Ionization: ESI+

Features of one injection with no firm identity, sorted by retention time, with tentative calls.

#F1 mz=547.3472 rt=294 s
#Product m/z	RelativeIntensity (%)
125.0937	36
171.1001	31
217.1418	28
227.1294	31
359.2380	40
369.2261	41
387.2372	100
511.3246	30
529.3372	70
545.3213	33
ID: Ion formula probably C28H51O10+.
Peak assignments: 171.1001: C9H15O3+; 217.1418: C11H21O4+; 369.2261: C20H33O6+; 387.2372: C20H35O7+; 511.3246: C28H47O8+; 529.3372: C28H49O9+

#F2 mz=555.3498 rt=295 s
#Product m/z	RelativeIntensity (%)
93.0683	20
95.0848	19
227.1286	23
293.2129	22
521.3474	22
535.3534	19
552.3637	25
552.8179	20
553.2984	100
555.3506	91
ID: By mass alone: 95.0848 C7H11+.

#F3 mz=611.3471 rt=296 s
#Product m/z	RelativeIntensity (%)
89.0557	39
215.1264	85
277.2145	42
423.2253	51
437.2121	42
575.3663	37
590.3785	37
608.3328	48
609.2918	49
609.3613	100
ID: Neutral losses: HCl to 575.3663.

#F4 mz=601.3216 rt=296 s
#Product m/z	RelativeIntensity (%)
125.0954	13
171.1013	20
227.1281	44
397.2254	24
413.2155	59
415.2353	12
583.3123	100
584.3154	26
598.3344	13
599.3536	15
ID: Ion formula probably C30H49O12+. This scan alone may not settle the call.

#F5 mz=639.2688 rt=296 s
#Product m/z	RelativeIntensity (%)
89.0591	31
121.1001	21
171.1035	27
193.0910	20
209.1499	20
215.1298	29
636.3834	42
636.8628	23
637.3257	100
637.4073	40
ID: By mass alone: 121.1001 C9H13+, 89.0591 C4H9O2+. Often a marker: 89.0591 (polyethylene glycol unit); isomers are possible.

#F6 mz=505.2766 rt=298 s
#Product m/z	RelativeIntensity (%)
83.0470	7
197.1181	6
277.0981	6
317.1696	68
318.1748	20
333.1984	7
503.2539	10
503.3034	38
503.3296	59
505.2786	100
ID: Ion formula probably C28H41O8+. This scan alone may not settle the call. Much of the strong signal is not assigned to this ion.

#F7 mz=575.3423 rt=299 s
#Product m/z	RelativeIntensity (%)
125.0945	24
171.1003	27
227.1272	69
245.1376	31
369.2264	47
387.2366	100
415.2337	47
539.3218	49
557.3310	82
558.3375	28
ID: Ion formula probably C29H51O11+.
Peak assignments: 171.1003: C9H15O3+; 227.1272: C12H19O4+; 245.1376: C12H21O5+; 369.2264: C20H33O6+; 387.2366: C20H35O7+; 557.3310: C29H49O10+; 558.3375: C29H50O10+•

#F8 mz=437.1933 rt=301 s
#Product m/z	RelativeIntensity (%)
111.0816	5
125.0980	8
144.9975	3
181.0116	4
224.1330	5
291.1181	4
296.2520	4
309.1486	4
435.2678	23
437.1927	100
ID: Ion formula probably C24H30NaO6+.

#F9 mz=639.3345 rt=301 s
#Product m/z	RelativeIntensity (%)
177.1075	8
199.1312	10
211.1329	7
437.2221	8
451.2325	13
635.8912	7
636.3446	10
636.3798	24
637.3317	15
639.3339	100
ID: Unknown.

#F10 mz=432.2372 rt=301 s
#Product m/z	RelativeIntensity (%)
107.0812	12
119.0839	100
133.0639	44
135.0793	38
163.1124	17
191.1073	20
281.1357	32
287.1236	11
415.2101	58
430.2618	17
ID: Ion formula probably C23H31N5NaO2+.

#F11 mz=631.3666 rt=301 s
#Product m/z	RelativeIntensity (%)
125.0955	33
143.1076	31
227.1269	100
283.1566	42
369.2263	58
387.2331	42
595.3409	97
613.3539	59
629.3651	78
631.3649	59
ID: Ion formula probably C32H55O12+. This scan alone may not settle the call.

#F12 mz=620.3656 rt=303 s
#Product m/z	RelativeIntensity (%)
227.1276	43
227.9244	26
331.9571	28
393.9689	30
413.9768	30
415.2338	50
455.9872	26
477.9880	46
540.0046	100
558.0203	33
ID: Ion formula probably C30H54NO12+. This scan alone may not settle the call. Much of the strong signal is not assigned to this ion.

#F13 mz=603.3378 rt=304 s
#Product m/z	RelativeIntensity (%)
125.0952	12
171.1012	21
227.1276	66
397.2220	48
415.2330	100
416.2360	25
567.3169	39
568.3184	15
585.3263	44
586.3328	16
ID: Ion formula C30H51O12+; adduct and structure open. Estimated probability 0.99.
Peak assignments: 125.0952: C8H13O+; 171.1012: C9H15O3+; 227.1276: C12H19O4+; 397.2220: C21H33O7+; 585.3263: C30H49O11+; 586.3328: C30H50O11+•

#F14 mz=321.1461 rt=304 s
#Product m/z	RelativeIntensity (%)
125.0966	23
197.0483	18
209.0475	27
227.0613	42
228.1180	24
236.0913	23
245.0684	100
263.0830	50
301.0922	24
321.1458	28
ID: Unknown.

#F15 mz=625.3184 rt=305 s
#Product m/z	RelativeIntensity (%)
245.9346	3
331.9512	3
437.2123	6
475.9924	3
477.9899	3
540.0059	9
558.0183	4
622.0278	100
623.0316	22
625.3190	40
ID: Ion formula probably C30H50NaO12+. This ion alone may not settle the call. Much of the strong signal is not assigned to this ion.
